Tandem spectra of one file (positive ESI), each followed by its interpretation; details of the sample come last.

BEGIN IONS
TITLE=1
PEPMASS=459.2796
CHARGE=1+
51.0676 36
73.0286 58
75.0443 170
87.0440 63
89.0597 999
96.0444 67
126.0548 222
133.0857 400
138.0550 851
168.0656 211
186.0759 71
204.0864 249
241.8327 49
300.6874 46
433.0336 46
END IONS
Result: Likely decaethylene glycol, OCCOCCOCCOCCOCCOCCOCCOCCOCCOCCO (C20H42O11, [M+H]+). A better scan would help confirm this. Eluted at 0.2 min.
Chance of each structure for C20H42O11 [M+H]+: decaethylene glycol, OCCOCCOCCOCCOCCOCCOCCOCCOCCOCCO: 72% | none of these: 28%
Peak assignments: 73.0286: C3H5O2+ | 75.0443: C3H7O2+ | 87.0440: C4H7O2+ | 89.0597: C4H9O2+ from *CCOCCO

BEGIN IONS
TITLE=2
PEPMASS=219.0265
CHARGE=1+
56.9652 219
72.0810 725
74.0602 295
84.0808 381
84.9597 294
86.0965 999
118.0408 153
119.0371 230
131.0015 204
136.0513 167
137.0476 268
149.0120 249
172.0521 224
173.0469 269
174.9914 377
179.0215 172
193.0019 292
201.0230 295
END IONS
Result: Low-mass fragments fit 74.0602 C3H8NO+. Eluted at 0.3 min.

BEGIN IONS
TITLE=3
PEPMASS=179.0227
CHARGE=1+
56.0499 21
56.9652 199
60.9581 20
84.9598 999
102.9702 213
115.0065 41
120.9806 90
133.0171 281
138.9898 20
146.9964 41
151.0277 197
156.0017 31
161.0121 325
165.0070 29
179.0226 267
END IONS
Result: Reads as calcium adduct ion (CaC4H11O5+). Eluted at 0.3 min.

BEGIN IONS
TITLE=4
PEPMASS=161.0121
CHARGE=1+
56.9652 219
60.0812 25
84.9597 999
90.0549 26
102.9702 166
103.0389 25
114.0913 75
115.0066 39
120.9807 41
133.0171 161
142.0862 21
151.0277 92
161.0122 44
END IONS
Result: Reads as calcium adduct ion (CaC4H9O4+). Eluted at 0.3 min.

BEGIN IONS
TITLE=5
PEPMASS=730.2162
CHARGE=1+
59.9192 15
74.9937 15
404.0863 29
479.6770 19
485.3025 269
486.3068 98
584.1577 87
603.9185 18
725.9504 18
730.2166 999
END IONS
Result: Best ion formula, uncertain: C26H45KNO20+. A better scan would help confirm this. Eluted at 0.3 min.

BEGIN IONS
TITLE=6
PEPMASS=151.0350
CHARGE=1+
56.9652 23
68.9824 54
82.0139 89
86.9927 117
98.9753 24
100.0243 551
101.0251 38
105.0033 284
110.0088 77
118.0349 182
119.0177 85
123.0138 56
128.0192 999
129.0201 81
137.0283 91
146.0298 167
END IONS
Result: Reads as magnesium adduct ion (MgC5H7N2O2+). Eluted at 0.2 min.

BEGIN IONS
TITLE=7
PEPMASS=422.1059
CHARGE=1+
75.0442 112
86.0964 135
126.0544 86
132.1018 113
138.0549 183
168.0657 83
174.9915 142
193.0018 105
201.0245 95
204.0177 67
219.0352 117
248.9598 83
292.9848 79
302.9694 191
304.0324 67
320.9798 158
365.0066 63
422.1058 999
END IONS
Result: Low-mass fragments fit 168.0657 C8H10NO3+, 138.0549 C7H8NO2+, 132.1018 C6H14NO2+, 86.0964 C5H12N+, 75.0442 C3H7O2+. Possible markers: 86.0964 (leucine or isoleucine immonium). Eluted at 0.3 min.

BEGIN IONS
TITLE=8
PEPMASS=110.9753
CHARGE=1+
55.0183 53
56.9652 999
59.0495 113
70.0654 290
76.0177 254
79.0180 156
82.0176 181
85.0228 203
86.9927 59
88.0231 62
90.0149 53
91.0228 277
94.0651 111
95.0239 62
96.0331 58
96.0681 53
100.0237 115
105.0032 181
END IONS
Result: No confident match or formula. Eluted at 0.3 min.

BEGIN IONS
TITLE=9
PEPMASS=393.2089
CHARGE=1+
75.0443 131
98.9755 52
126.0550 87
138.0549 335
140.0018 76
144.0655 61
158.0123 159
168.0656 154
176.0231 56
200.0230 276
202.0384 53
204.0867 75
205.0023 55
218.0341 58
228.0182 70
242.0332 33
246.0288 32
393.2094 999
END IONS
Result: Composition C16H34NaO9+; not identified further. This ion alone may not settle the call. Eluted at 0.2 min.

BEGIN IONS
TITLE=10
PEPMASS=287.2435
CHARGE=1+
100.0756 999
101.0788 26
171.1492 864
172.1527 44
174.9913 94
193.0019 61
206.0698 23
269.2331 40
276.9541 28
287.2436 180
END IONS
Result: Likely N1,N12-Diacetylspermine, CC(=O)NCCCNCCCCNCCCNC(C)=O (C14H30N4O2, [M+H]+). Eluted at 0.3 min.
Chance of each structure for C14H30N4O2 [M+H]+: N1,N12-Diacetylspermine, CC(=O)NCCCNCCCCNCCCNC(C)=O: 72% | none of these: 28%
Peak assignments: 100.0756: C5H10NO+ from *CCCNC(C)=O | 171.1492: C9H19N2O+ from *CCCCNCCCNC(C)=O | 269.2331: C14H29N4O+ (loss of H2O) | 287.2436: C14H31N4O2+ (precursor)

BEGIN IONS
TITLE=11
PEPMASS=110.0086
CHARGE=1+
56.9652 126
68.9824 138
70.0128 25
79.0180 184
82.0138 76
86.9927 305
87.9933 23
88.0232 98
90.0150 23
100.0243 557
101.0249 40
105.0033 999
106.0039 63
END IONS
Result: Reads as magnesium adduct ion (MgC3H4NO2+). Eluted at 0.2 min.

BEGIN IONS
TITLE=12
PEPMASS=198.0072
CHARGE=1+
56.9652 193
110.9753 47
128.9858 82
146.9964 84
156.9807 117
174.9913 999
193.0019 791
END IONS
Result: Reads as calcium adduct ion (CaC6H8NO4+). Eluted at 0.3 min.

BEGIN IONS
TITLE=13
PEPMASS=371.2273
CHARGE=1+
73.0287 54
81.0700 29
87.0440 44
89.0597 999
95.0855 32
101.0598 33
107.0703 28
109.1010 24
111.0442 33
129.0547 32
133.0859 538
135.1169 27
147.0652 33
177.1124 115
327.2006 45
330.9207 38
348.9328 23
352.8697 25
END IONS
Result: Likely Octaethylene glycol, OCCOCCOCCOCCOCCOCCOCCOCCO (C16H34O9, [M+H]+). Eluted at 0.2 min.
Chance of each structure for C16H34O9 [M+H]+: Octaethylene glycol, OCCOCCOCCOCCOCCOCCOCCOCCO: 90% | none of these: 10%
Peak assignments: 73.0287: C3H5O2+ | 87.0440: C4H7O2+ | 89.0597: C4H9O2+ from *CCOCCO | 177.1124: C8H17O4+ from *CCOCCOCCOCCO | 327.2006: C14H31O8+ (loss of C2H4O)

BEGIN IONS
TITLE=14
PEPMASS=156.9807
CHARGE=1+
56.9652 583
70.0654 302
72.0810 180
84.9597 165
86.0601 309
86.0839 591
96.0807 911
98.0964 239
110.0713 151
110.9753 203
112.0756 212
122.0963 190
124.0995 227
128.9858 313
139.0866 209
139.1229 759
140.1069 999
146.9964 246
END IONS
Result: Precursor loses CO to 128.9858, CH2O2 to 110.9753. Eluted at 0.3 min.

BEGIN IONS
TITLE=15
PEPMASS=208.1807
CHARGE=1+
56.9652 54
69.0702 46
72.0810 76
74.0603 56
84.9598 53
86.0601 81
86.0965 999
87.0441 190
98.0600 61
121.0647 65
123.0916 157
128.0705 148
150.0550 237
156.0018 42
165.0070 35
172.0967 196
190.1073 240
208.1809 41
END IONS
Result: Likely formula C12H21N3 ([M+H]+, ion C12H22N3+). Eluted at 0.3 min.
Peak assignments: 69.0702: C5H9+ (loss of C7H13N3) | 72.0810: C4H10N+ (loss of C8H12N2) | 86.0965: C5H12N+ (loss of C7H10N2) | 123.0916: C7H11N2+ (loss of C5H11N) | 208.1809: C12H22N3+ (precursor)

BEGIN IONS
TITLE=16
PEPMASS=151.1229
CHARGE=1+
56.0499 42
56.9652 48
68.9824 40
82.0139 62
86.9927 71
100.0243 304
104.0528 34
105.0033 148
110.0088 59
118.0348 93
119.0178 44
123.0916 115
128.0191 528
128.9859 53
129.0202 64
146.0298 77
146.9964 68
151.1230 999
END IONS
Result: Best ion formula, uncertain: C9H15N2+. The call may need more than this one scan. Eluted at 0.3 min.

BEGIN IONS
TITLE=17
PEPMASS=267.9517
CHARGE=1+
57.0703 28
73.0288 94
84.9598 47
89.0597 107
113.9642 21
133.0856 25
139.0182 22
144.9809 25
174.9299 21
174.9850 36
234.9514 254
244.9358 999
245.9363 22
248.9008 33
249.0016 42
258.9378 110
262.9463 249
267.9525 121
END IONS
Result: Likely inorganic or metal-containing ion. Eluted at 0.2 min.

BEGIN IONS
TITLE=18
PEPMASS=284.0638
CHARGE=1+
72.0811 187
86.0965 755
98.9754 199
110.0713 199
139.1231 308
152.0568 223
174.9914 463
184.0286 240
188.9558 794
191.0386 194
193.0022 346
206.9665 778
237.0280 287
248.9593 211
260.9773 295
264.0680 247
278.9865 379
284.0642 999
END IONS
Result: Low-mass fragments fit 110.0713 C5H8N3+, 72.0811 C4H10N+. Possible markers: 110.0713 (histidine immonium). Eluted at 0.3 min.

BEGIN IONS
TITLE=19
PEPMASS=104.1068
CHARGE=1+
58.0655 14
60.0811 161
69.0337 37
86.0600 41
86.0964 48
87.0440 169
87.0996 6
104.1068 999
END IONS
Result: Composition C5H14NO+; not identified further. Eluted at 0.3 min.

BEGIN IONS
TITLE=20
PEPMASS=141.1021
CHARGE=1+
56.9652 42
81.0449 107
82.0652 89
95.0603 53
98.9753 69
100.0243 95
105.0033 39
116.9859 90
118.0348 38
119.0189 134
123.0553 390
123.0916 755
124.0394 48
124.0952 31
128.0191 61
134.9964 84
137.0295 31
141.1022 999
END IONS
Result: Likely formula C7H12N2O ([M+H]+, ion C7H13N2O+). A better scan would help confirm this. Eluted at 0.3 min.
Peak assignments: 81.0449: C4H5N2+ (loss of C3H8O) | 82.0652: C5H8N+ (loss of C2H5NO) | 95.0603: C5H7N2+ (loss of C2H6O) | 123.0916: C7H11N2+ (loss of H2O) | 141.1022: C7H13N2O+ (precursor)

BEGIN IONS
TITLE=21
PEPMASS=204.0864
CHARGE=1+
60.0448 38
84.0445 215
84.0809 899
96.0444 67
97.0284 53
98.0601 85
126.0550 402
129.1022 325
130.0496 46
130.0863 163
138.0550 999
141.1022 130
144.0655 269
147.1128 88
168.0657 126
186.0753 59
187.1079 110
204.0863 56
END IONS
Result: Tentatively N-acetylglucosamine, CC(=O)NC1C(O)OC(CO)C(O)C1O or a related isomer (C8H15NO6, [M+H-H2O]+). Eluted at 0.2 min.
Chance of each structure: N-acetylglucosamine, CC(=O)NC1C(O)OC(CO)C(O)C1O as [M+H-H2O]+: 37% | CC1=NC2C(O1)OC(CO)C(O)C2O as [M+H]+: 7% | N-Acetyl-D-Mannosamine, CC(=O)NC(C=O)C(O)C(O)C(O)CO as [M+H-H2O]+: 5% | none of these: 51%
Peak assignments: 84.0445: C4H6NO+ (loss of C4H8O4) | 84.0809: C5H10N+ (loss of C3H4O5) | 96.0444: C5H6NO+ (loss of C3H8O4) | 97.0284: C5H5O2+ (loss of C3H9NO3) | 98.0601: C5H8NO+ (loss of C3H6O4) | 126.0550: C6H8NO2+ (loss of C2H6O3) | 130.0496: C5H8NO3+ (loss of C3H6O2) | 130.0863: C6H12NO2+ (loss of C2H2O3) | 138.0550: C7H8NO2+ (loss of CH6O3) | 144.0655: C6H10NO3+ (loss of C2H4O2) | 168.0657: C8H10NO3+ (loss of 2 H2O) | 186.0753: C8H12NO4+ (loss of H2O) | 204.0863: C8H14NO5+ (precursor)

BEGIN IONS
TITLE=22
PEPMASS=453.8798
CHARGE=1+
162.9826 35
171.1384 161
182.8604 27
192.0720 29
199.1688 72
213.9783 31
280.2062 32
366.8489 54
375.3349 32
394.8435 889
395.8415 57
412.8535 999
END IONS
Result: Likely inorganic or metal-containing ion. Eluted at 0.2 min.

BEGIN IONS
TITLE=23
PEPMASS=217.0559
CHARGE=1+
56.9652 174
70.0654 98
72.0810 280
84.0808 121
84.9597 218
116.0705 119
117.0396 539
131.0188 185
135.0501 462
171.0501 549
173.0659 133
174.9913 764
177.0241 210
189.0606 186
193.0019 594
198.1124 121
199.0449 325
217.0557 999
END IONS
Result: Precursor loses H2O to 199.0449, CO to 189.0606, CO2 to 173.0659, CH2O2 to 171.0501. Eluted at 0.3 min.

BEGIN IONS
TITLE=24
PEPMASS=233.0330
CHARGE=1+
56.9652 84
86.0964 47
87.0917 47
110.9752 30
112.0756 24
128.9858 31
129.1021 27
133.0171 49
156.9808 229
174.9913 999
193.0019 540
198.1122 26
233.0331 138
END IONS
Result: Likely metal adduct ion. Eluted at 0.3 min.

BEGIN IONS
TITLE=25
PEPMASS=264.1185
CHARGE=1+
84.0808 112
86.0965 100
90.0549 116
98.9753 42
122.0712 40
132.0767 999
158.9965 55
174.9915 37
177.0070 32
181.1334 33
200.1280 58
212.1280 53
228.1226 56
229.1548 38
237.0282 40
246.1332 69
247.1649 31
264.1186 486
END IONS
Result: Best ion formula, uncertain: C9H18N3O6+. Eluted at 0.3 min.
Peak assignments: 84.0808: C5H10N+ (loss of C4H8N2O6) | 86.0965: C5H12N+ (loss of C4H6N2O6) | 90.0549: C3H8NO2+ (loss of C6H10N2O4) | 132.0767: C4H10N3O2+ (loss of C5H8O4) | 264.1186: C9H18N3O6+ (precursor)

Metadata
Sample origin: Homo sapiens
Acquired on: Q Exactive
Study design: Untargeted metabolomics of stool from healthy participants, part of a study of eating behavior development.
Sample: method: C18 RP-UHPLC, Q Exactive, positive mode; material: stool; clinical group: healthy; extract: ethanol-water (9:1)
Project: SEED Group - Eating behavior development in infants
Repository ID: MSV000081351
